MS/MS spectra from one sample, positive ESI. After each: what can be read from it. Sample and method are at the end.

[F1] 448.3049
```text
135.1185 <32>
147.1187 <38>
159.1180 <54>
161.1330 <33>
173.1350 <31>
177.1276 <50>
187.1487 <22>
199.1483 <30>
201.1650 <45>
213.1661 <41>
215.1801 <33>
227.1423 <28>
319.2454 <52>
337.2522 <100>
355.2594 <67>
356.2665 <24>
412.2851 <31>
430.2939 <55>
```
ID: Ion C26H42NO5+, likely [M+H]+ of C26H41NO5; structure open. RT = 449 s

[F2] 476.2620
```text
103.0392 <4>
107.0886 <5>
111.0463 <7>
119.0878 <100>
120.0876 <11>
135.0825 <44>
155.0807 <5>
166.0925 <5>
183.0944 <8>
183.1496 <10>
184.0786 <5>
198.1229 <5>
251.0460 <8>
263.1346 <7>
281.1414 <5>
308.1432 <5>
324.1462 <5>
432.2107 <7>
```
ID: Tentative composition C25H35N5NaO3+. Some main peaks are unassigned, so the spectrum may be mixed. RT = 454 s

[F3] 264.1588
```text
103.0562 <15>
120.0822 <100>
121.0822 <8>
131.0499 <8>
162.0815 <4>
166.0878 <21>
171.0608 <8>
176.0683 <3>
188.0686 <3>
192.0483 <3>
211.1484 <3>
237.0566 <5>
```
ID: The ion is C15H22NO3+. A better scan would help confirm this. RT = 457 s

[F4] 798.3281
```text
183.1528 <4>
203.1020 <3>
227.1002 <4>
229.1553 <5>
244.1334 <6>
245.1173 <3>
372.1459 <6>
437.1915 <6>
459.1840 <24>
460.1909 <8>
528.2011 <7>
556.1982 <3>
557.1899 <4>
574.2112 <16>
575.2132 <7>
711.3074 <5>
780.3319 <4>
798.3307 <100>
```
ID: Ion C35H49N7NaO13+, likely [M+Na]+ of C35H49N7O13; structure open. This ion alone may not settle the call. Estimated probability 0.89. RT = 462 s.
Annotated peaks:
  798.3307 C35H49N7NaO13+ (precursor)
  245.1173 C15H17O3+
  244.1334 C15H18NO2+

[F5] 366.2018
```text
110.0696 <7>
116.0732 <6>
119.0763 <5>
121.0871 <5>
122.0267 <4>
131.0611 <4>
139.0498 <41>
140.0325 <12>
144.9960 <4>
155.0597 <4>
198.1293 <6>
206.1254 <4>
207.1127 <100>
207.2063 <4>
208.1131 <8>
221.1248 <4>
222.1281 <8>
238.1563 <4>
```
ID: Tentative composition C18H28N3O5+. A better scan would help confirm this. Estimated probability 0.82. RT = 462 s.
Annotated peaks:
  222.1281 C16H16N+
  207.1127 C11H15N2O2+
  139.0498 C6H7N2O2+
Possible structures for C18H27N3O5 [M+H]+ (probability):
  Ser-Phe-Leu, CC(C)CC(NC(=O)C(Cc1ccccc1)NC(=O)C(N)CO)C(=O)O, p=0.14
  Ser-Phe-Ile, CCC(C)C(NC(=O)C(Cc1ccccc1)NC(=O)C(N)CO)C(=O)O, p=0.09
  Ala-Tyr-Ile, CCC(C)C(NC(=O)C(Cc1ccc(O)cc1)NC(=O)C(C)N)C(=O)O, p=0.03
  other, p=0.74

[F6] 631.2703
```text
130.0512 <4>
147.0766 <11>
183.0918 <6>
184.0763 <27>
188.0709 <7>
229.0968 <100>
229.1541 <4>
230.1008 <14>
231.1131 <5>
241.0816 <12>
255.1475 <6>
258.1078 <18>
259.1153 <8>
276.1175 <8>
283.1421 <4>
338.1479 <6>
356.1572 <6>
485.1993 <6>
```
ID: Tentative composition C31H44NaO12+. The call may need more than this one scan. Estimated probability 0.55. RT = 480 s.
Annotated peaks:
  241.0816 C13H14NaO3+
  229.1541 C14H22NaO+
  147.0766 C8H12NaO+

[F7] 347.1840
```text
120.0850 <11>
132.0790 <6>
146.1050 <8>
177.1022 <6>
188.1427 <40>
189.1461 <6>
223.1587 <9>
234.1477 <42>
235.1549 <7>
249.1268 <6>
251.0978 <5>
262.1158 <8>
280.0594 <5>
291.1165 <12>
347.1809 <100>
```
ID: Tentative composition C18H28NaO5+. This ion alone may not settle the call. RT = 484 s

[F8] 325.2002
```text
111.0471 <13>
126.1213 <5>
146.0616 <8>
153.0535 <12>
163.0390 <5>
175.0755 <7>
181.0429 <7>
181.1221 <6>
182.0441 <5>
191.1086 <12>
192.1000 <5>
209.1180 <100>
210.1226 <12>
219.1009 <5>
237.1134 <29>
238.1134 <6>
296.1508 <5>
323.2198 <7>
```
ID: The ion is C18H29O5+. A better scan would help confirm this. RT = 485 s

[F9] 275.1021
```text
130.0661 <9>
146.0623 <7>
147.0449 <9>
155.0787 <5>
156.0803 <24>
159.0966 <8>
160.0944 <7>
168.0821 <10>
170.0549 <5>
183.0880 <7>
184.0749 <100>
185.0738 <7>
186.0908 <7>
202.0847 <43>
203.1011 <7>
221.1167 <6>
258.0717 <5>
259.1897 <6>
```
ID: Ranked ion formulas (unconfirmed): C14H15N2O4+ (score 0.89, explains 49%). The first would be C14H14N2O4 as [M+H]+. If C14H15N2O4+: assigned ions: 202.0847 C12H12NO2+, 186.0908 C12H12NO+, 184.0749 C12H10NO+, 156.0803 C11H10N+. RT = 492 s

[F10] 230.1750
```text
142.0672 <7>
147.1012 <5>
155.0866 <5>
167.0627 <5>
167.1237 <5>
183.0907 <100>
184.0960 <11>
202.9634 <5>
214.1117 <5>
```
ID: Tentative composition C12H24NO3+. Some main peaks are unassigned, so the spectrum may be mixed. RT = 495 s

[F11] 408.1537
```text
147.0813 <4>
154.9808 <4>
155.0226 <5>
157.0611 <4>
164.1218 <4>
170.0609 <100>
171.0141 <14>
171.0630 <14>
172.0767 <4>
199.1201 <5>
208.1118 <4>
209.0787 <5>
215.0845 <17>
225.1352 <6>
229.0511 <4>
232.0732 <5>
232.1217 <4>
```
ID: Tentative composition C22H22N3O5+. A better scan would help confirm this. RT = 502 s

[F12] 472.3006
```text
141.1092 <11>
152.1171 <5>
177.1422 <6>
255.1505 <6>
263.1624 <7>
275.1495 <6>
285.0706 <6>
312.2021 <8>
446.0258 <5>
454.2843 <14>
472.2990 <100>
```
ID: Tentative composition C26H43NNaO5+. This ion alone may not settle the call. RT = 513 s

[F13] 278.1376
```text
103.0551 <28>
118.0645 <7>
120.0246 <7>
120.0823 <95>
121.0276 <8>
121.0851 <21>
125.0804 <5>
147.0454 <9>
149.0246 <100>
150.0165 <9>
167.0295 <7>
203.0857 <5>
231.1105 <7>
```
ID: Tentative composition C15H20NO4+. A better scan would help confirm this. RT = 521 s

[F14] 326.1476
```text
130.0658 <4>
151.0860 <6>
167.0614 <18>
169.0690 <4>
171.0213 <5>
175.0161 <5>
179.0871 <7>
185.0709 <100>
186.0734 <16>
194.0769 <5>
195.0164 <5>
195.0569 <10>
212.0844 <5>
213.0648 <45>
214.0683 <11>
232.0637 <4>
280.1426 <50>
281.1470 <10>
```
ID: Ion C18H20N3O3+, likely [M+H]+ of C18H19N3O3; structure open. A better scan would help confirm this. Estimated probability 0.80. RT = 532 s.
Annotated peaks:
  280.1426 C17H18N3O+ (loss of CH2O2)
  213.0648 C12H9N2O2+
  185.0709 C11H9N2O+
  151.0860 C8H11N2O+
Possible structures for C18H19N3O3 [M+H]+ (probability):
  CCC(C)C(NC(=O)c1cc2c(cn1)[nH]c1ccccc12)C(=O)O, p=0.08
  CCC(C)C(NC(=O)c1nccc2c1[nH]c1ccccc12)C(=O)O (in silico), p=0.07
  CC(C)CC(NC(=O)c1cc2c(cn1)[nH]c1ccccc12)C(=O)O, p=0.03
  other, p=0.82

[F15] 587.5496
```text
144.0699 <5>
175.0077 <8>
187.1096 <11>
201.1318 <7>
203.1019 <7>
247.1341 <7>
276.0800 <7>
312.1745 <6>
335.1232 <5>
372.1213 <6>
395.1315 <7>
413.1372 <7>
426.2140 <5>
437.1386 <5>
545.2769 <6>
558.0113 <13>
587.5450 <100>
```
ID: Tentative composition C36H72N2NaO2+. This ion alone may not settle the call. RT = 534 s

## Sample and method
Organism or sample type: Staphylococcus aureus
Instrument: maXis
Sample metadata: strain: JE2; medium: BHI liquid medium; method: C18 reversed phase, ESI positive, maXis Q-TOF; setting: anaerobic culture; material: culture supernatant XAD16 extract; treatment: monoculture
Data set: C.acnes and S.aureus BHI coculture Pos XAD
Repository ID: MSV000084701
